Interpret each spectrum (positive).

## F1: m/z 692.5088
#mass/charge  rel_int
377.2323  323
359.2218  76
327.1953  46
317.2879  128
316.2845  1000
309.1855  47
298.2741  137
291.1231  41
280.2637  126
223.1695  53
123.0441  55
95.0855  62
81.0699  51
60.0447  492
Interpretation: Ranked ion formulas (unconfirmed): C40H70NO8+ (score 0.64, explains 94%). If right, neutral C40H69NO8, [M+H]+. If C40H70NO8+: assigned ions: 377.2323 C22H33O5+, 359.2218 C22H31O4+, 327.1953 C21H27O3+, 316.2845 C18H38NO3+, 309.1855 C21H25O2+, 298.2741 C18H36NO2+, 291.1231 C16H19O5+, 280.2637 C18H34NO+, 223.1695 C14H23O2+, 123.0441 C7H7O2+, 95.0855 C7H11+, 81.0699 C6H9+, 60.0447 C2H6NO+. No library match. Elutes at 341 s.

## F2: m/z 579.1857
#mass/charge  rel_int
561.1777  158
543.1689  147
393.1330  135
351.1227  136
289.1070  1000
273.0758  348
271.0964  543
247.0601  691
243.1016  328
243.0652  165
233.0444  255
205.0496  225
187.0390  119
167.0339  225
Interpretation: Ion C31H31O11+, likely [M+H]+ of C31H30O11; structure open. Elutes at 341 s.
Peak assignments: 167.0339 C8H7O4+ | 187.0390 C11H7O3+ | 205.0496 C11H9O4+ | 233.0444 C12H9O5+ | 243.0652 C14H11O4+ | 243.1016 C15H15O3+ | 247.0601 C13H11O5+ | 271.0964 C16H15O4+ | 273.0758 C15H13O5+ | 289.1070 C16H17O5+ | 351.1227 C21H19O5+ | 393.1330 C23H21O6+ | 561.1777 C31H29O10+ loss of H2O

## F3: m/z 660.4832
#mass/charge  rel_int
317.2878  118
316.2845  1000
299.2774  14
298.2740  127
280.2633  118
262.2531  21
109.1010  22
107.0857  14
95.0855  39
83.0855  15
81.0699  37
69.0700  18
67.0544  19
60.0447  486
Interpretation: Ranked ion formulas (unconfirmed): C39H66NO7+ (score 0.83, explains 88%). If C39H66NO7+: fragment formulas: 316.2845 C18H38NO3+, 298.2740 C18H36NO2+, 280.2633 C18H34NO+, 60.0447 C2H6NO+. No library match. Elutes at 342 s.

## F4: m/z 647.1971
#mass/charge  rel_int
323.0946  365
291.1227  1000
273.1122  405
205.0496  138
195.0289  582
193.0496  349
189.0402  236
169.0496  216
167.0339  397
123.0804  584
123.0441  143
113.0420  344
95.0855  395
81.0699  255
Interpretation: Fragments with one fitting formula: 169.0496 C8H9O4+, 123.0804 C8H11O+, 123.0441 C7H7O2+, 95.0855 C7H11+, 81.0699 C6H9+. Formula: undetermined. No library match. Elutes at 342 s.

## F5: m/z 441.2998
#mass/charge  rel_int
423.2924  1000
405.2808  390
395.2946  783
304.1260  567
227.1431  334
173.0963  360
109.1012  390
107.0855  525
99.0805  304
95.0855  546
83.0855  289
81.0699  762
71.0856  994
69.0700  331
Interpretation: Mass differences fit CH2O2 to 395.2946. Fragments with one fitting formula: 109.1012 C8H13+, 107.0855 C8H11+, 99.0805 C6H11O+, 95.0855 C7H11+, 83.0855 C6H11+, 81.0699 C6H9+, 71.0856 C5H11+, 69.0700 C5H9+. Formula: undetermined. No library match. Elutes at 342 s.

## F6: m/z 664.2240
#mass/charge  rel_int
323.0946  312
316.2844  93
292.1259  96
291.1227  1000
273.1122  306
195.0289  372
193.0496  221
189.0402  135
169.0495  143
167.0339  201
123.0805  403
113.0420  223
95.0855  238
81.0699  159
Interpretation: Fragments with one fitting formula: 169.0495 C8H9O4+, 123.0805 C8H11O+, 95.0855 C7H11+, 81.0699 C6H9+. Formula: undetermined. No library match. Elutes at 342 s.

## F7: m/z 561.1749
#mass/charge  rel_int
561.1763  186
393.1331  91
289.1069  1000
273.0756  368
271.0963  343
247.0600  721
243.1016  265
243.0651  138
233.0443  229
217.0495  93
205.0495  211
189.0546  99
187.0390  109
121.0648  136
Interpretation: Ion formula probably C31H29O10+. This ion alone may not settle the call. Elutes at 343 s.
Peak assignments: 121.0648 C8H9O+ | 187.0390 C11H7O3+ | 189.0546 C11H9O3+ | 205.0495 C11H9O4+ | 217.0495 C12H9O4+ | 233.0443 C12H9O5+ | 243.0651 C14H11O4+ | 243.1016 C15H15O3+ | 247.0600 C13H11O5+ | 271.0963 C16H15O4+ | 273.0756 C15H13O5+ | 289.1069 C16H17O5+ | 393.1331 C23H21O6+ | 561.1763 C31H29O10+ precursor

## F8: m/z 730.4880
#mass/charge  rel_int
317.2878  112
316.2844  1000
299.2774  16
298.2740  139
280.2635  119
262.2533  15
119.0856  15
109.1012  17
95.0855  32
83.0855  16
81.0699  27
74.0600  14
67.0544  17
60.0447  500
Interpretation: Fragments with one fitting formula: 60.0447 C2H6NO+. Ranked ion formulas (unconfirmed): C42H68NO9+ (score 0.49, explains 88%). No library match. Elutes at 344 s.

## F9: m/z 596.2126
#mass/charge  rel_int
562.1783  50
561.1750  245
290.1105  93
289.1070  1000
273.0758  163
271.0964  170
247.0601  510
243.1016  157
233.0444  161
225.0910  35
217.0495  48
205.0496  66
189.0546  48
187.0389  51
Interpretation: Ion formula probably C31H34NO11+. This ion alone may not settle the call. Elutes at 344 s.
Peak assignments: 187.0389 C11H7O3+ | 189.0546 C11H9O3+ | 205.0496 C11H9O4+ | 217.0495 C12H9O4+ | 233.0444 C12H9O5+ | 243.1016 C15H15O3+ | 247.0601 C13H11O5+ | 271.0964 C16H15O4+ | 273.0758 C15H13O5+ | 289.1070 C16H17O5+ | 561.1750 C31H29O10+ loss of H2O + NH3

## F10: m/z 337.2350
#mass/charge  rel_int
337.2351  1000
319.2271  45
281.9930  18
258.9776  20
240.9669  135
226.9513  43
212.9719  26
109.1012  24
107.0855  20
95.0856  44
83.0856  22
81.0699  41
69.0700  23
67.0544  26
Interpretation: Ion formula probably C18H34NaO4+. Elutes at 345 s.

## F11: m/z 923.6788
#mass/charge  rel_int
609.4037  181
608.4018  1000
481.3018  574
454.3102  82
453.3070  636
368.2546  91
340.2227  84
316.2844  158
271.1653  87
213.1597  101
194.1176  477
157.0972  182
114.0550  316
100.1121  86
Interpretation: Fragments with one fitting formula: 157.0972 C7H13N2O2+, 114.0550 C5H8NO2+, 100.1121 C6H14N+. Formula: undetermined. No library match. Elutes at 345 s.

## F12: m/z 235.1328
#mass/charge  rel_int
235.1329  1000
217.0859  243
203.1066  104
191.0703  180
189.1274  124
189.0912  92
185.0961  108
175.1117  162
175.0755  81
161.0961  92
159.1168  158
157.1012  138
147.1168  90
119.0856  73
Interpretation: Ion C14H19O3+, likely [M+H]+ of C14H18O3; structure open. Elutes at 345 s.
Peak assignments: 119.0856 C9H11+ | 147.1168 C11H15+ loss of C3H4O3 | 157.1012 C12H13+ loss of C2H6O3 | 159.1168 C12H15+ loss of C2H4O3 | 161.0961 C11H13O+ loss of C3H6O2 | 175.0755 C11H11O2+ loss of C3H8O | 175.1117 C12H15O+ loss of C2H4O2 | 185.0961 C13H13O+ loss of CH6O2 | 189.0912 C12H13O2+ loss of C2H6O | 189.1274 C13H17O+ loss of CH2O2 | 191.0703 C11H11O3+ loss of C3H8 | 203.1066 C13H15O2+ loss of CH4O | 235.1329 C14H19O3+ precursor
Ranked candidates for C14H18O3 [M+H]+: 0.28 Phomenin B, CC=C(C)C=C(C)c1cc(OC)c(C)c(=O)o1 | 0.14 CC=C(C)C=C(C)c1oc(=O)cc(OC)c1C | 0.04 CCC=C(C)C=Cc1cc(OC)c(C)c(=O)o1 | 0.54 none of these

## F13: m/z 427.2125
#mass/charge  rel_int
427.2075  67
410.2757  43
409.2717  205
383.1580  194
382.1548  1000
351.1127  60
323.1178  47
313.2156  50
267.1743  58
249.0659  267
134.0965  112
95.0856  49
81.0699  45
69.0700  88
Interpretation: Ion formula probably C25H31O6+. This scan alone may not settle the call. Much of the strong signal is not assigned to this ion. Elutes at 346 s.

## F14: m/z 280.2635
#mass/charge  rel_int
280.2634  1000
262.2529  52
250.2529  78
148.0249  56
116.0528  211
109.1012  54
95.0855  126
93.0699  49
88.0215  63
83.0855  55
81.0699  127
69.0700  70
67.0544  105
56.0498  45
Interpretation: Composition C18H34NO+; not identified further. Elutes at 348 s.
Peak assignments: 56.0498 C3H6N+ | 67.0544 C5H7+ | 69.0700 C5H9+ | 81.0699 C6H9+ | 83.0855 C6H11+ | 93.0699 C7H9+ | 95.0855 C7H11+ | 109.1012 C8H13+ | 250.2529 C17H32N+ loss of CH2O | 262.2529 C18H32N+ loss of H2O | 280.2634 C18H34NO+ precursor

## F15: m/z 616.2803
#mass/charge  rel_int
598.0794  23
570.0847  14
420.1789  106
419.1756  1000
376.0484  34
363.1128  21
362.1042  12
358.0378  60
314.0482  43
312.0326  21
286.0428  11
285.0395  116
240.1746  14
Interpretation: Formula: undetermined. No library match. Elutes at 348 s.

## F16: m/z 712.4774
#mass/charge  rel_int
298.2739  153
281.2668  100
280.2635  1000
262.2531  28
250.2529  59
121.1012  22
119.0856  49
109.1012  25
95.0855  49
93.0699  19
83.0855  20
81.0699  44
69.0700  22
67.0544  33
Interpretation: Ranked ion formulas (unconfirmed): C42H66NO8+ (score 0.16, explains 90%); C35H71NO11P+ (score 0.12, explains 90%). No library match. Elutes at 349 s.

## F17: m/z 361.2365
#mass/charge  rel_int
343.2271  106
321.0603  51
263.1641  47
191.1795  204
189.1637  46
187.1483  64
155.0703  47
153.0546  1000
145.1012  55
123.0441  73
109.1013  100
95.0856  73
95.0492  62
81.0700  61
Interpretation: Ion C22H33O4+, likely [M+H]+ of C22H32O4; structure open. Elutes at 349 s.
Peak assignments: 81.0700 C6H9+ | 95.0492 C6H7O+ | 95.0856 C7H11+ | 109.1013 C8H13+ | 123.0441 C7H7O2+ | 145.1012 C11H13+ | 153.0546 C8H9O3+ | 155.0703 C8H11O3+ | 187.1483 C14H19+ | 189.1637 C14H21+ | 191.1795 C14H23+ | 263.1641 C16H23O3+ loss of C6H10O | 343.2271 C22H31O3+ loss of H2O

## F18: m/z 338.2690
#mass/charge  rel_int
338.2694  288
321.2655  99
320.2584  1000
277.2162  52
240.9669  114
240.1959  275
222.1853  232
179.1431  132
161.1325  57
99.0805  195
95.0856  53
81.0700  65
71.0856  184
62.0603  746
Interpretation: Likely the lipid NAE 18:3;O (C20H35NO3, [M+H]+). Elutes at 350 s.
Peak assignments: 62.0603 C2H8NO+ | 71.0856 C5H11+ | 81.0700 C6H9+ | 95.0856 C7H11+ | 99.0805 C6H11O+ | 161.1325 C12H17+ | 179.1431 C12H19O+ | 222.1853 C14H24NO+ | 240.1959 C14H26NO2+ loss of C6H10O | 277.2162 C18H29O2+ loss of C2H7NO | 320.2584 C20H34NO2+ loss of H2O | 338.2694 C20H36NO3+ precursor

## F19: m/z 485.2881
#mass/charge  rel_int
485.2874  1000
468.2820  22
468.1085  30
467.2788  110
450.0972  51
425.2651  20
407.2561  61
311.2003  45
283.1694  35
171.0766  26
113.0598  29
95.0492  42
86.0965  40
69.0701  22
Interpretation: Mass differences fit H2O to 467.2788. Fragments with one fitting formula: 171.0766 C7H11N2O3+, 113.0598 C6H9O2+, 95.0492 C6H7O+, 86.0965 C5H12N+, 69.0701 C5H9+. Often a marker: 86.0965 (leucine or isoleucine immonium); isomers are possible. Formula: undetermined. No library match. Elutes at 351 s.

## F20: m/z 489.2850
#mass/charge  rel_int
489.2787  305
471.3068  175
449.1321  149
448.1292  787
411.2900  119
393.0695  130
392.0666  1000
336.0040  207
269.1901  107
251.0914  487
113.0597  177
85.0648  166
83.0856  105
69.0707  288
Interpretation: Ion formula probably C28H41O7+. Much of the strong signal is not assigned to this ion. Elutes at 351 s.

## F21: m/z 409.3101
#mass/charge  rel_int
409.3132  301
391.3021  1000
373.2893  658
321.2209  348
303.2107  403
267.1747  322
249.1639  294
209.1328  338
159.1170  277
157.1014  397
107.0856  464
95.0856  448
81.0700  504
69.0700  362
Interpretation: Composition C28H41O2+; not identified further. Elutes at 352 s.
Peak assignments: 69.0700 C5H9+ | 81.0700 C6H9+ | 95.0856 C7H11+ | 107.0856 C8H11+ | 157.1014 C12H13+ | 159.1170 C12H15+ | 209.1328 C16H17+ | 249.1639 C19H21+ | 267.1747 C19H23O+ | 321.2209 C23H29O+ loss of C5H12O | 373.2893 C28H37+ loss of 2 H2O | 409.3132 C28H41O2+ precursor

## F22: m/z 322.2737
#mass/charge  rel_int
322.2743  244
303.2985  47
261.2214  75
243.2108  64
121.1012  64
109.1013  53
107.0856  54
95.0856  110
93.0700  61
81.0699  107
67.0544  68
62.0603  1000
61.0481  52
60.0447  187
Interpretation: A weak lead: NAE 18:3, C20H35NO2, [M+H]+. Elutes at 354 s.
Peak assignments: 60.0447 C2H6NO+ | 62.0603 C2H8NO+ | 67.0544 C5H7+ | 81.0699 C6H9+ | 93.0700 C7H9+ | 95.0856 C7H11+ | 107.0856 C8H11+ | 109.1013 C8H13+ | 243.2108 C18H27+ loss of C2H9NO2 | 261.2214 C18H29O+ loss of C2H7NO | 322.2743 C20H36NO2+ precursor

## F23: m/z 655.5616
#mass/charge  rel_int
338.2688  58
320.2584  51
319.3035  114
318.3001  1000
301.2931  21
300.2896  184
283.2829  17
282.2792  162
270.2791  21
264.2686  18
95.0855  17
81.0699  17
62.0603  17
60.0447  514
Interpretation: Ion formula probably C38H75N2O6+. Elutes at 354 s.
Peak assignments: 60.0447 C2H6NO+ | 282.2792 C18H36NO+ | 300.2896 C18H38NO2+ | 318.3001 C18H40NO3+ | 320.2584 C20H34NO2+ | 338.2688 C20H36NO3+

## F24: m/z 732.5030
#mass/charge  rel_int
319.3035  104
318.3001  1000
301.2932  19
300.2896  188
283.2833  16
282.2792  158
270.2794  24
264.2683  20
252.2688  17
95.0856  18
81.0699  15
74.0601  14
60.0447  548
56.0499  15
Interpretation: Fragments with one fitting formula: 60.0447 C2H6NO+. Ranked ion formulas (unconfirmed): C35H75NO12P+ (score 0.31, explains 87%); C42H70NO9+ (score 0.16, explains 87%); C40H71NNaO9+ (score 0.11, explains 87%). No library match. Elutes at 354 s.

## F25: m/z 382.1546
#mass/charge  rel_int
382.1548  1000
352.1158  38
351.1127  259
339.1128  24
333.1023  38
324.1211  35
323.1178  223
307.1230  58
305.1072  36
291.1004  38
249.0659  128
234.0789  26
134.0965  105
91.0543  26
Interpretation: [M+H]+ of C24H19N3O2, probably Benzomalvin-A, CN1C(=O)c2ccccc2-n2c(nc3ccccc3c2=O)C1Cc1ccccc1. Likely class: Pyrimidodiazepines. Elutes at 355 s.
Peak assignments: 91.0543 C7H7+ benzyl/tropylium | 134.0965 C9H12N+ | 234.0789 C15H10N2O+• | 249.0659 C15H9N2O2+ | 291.1004 C17H13N3O2+• | 305.1072 C22H13N2+ loss of C2H7NO2 | 307.1230 C22H15N2+ loss of C2H5NO2 | 323.1178 C22H15N2O+ loss of C2H5NO | 333.1023 C23H13N2O+ loss of CH7NO | 339.1128 C22H15N2O2+ loss of C2H5N | 351.1127 C23H15N2O2+ loss of CH5N | 382.1548 C24H20N3O2+ precursor
Ranked candidates for C24H19N3O2 [M+H]+: 0.86 Benzomalvin-A, CN1C(=O)c2ccccc2-n2c(nc3ccccc3c2=O)C1Cc1ccccc1 | 0.14 none of these

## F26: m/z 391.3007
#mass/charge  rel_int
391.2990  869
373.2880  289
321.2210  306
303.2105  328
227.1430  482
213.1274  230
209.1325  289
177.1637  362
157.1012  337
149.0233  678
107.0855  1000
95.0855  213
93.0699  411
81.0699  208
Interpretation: Ion formula probably C28H39O+. This ion alone may not settle the call. Elutes at 356 s.
Peak assignments: 81.0699 C6H9+ | 93.0699 C7H9+ | 95.0855 C7H11+ | 107.0855 C8H11+ | 157.1012 C12H13+ | 177.1637 C13H21+ | 209.1325 C16H17+ | 213.1274 C15H17O+ | 227.1430 C16H19O+ | 303.2105 C23H27+ loss of C5H12O | 321.2210 C23H29O+ loss of C5H10 | 391.2990 C28H39O+ precursor

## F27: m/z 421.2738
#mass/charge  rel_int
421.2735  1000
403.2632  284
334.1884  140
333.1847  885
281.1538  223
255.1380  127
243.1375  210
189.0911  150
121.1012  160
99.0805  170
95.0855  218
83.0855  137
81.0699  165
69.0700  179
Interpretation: Ion formula probably C28H37O3+. The call may need more than this one scan. Elutes at 357 s.
Peak assignments: 69.0700 C5H9+ | 81.0699 C6H9+ | 83.0855 C6H11+ | 95.0855 C7H11+ | 99.0805 C6H11O+ | 189.0911 C12H13O2+ | 243.1375 C16H19O2+ | 255.1380 C17H19O2+ | 281.1538 C19H21O2+ | 333.1847 C23H25O2+ loss of C5H12O | 403.2632 C28H35O2+ loss of H2O | 421.2735 C28H37O3+ precursor

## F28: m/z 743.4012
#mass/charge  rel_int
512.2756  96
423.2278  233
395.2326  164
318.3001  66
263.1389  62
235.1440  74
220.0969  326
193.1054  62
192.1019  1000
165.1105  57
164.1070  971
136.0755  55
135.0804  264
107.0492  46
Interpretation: Ion formula probably C42H55N4O8+. Elutes at 357 s.
Peak assignments: 107.0492 C7H7O+ | 135.0804 C9H11O+ | 136.0755 C8H10NO+ | 164.1070 C10H14NO+ | 192.1019 C11H14NO2+ | 220.0969 C12H14NO3+ | 235.1440 C13H19N2O2+ | 263.1389 C14H19N2O3+ | 318.3001 C18H40NO3+ | 395.2326 C24H31N2O3+ | 423.2278 C25H31N2O4+ | 512.2756 C28H38N3O6+

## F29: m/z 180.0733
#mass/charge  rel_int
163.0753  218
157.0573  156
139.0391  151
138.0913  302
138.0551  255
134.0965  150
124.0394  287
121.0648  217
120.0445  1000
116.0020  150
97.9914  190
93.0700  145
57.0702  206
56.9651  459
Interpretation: Fragments with one fitting formula: 134.0965 C9H12N+, 57.0702 C4H9+. Formula: undetermined. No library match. Elutes at 359 s.

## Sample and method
Species: Alternaria
Mass spectrometer: Q Exactive
Sample: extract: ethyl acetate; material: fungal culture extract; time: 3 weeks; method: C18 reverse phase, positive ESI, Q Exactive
Title: Chemical and Genetic Fungal Diversity
